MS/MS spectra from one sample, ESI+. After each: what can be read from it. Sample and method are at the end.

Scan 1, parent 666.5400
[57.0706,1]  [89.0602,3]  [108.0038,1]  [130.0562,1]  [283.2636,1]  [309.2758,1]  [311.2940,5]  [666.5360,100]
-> Low-mass fragments fit 89.0602 C4H9O2+, 57.0706 C4H9+. Commonly read as 89.0602 (polyethylene glycol unit), though other structures fit. Eluted at 659 s.

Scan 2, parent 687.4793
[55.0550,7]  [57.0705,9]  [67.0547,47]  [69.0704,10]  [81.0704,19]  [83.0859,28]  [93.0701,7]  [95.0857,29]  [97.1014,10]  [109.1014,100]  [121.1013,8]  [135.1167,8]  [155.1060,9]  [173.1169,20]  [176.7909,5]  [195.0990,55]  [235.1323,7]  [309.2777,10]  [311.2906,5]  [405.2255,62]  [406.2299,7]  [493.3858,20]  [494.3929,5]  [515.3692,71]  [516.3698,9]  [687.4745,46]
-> Low-mass fragments fit 109.1014 C8H13+, 97.1014 C7H13+, 95.0857 C7H11+, 93.0701 C7H9+, 83.0859 C6H11+, 81.0704 C6H9+, 69.0704 C5H9+, 67.0547 C5H7+, 57.0705 C4H9+, 55.0550 C4H7+. Eluted at 659 s.

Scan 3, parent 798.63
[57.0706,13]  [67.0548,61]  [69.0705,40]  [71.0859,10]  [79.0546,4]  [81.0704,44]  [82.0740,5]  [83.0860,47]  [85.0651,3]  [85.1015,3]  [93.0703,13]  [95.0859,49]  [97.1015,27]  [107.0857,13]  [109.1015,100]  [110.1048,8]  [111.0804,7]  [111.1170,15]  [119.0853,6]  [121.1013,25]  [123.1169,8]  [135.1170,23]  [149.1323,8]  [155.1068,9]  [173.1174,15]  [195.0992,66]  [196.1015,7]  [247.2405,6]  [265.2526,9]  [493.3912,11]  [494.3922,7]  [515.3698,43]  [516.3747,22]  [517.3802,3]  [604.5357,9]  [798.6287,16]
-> Low-mass fragments fit 149.1323 C11H17+, 119.0853 C9H11+, 111.1170 C8H15+, 109.1015 C8H13+, 107.0857 C8H11+, 97.1015 C7H13+, 95.0859 C7H11+, 93.0703 C7H9+, 83.0860 C6H11+, 81.0704 C6H9+, 71.0859 C5H11+, 69.0705 C5H9+, 67.0548 C5H7+, 57.0706 C4H9+. Eluted at 660 s.

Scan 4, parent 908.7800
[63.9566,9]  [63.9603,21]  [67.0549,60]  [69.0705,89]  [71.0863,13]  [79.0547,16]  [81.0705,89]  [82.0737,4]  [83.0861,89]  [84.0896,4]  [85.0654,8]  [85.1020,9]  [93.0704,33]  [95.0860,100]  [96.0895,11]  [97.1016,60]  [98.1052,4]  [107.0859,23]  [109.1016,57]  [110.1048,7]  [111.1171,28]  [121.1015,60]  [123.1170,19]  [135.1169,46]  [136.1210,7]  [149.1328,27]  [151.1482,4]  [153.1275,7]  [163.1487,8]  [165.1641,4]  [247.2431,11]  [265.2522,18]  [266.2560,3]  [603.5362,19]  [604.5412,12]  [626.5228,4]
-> Tentative composition C57H104NaO6+. Eluted at 656 s.

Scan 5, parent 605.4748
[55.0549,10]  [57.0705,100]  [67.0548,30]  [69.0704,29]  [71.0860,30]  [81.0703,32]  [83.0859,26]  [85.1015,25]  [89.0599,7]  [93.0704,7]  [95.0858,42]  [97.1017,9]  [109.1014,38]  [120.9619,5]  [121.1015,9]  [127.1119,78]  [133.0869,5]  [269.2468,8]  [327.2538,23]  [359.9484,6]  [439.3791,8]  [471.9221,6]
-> Low-mass fragments fit 109.1014 C8H13+, 97.1017 C7H13+, 95.0858 C7H11+, 93.0704 C7H9+, 89.0599 C4H9O2+, 85.1015 C6H13+, 83.0859 C6H11+, 81.0703 C6H9+, 71.0860 C5H11+, 69.0704 C5H9+, 67.0548 C5H7+, 57.0705 C4H9+, 55.0549 C4H7+. Eluted at 655 s.

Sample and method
Species: Euphorbiaceae
Mass spectrometer: Q-Exactive Plus
Preparation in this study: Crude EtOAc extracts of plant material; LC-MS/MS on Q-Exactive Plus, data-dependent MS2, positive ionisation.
Extract: ethyl acetate
Method: Q-Exactive Plus, ddMS2, positive mode
Setting: New Caledonia
Material: plant crude extract
Title: New Caledonian Euphorbiaceae part2
MassIVE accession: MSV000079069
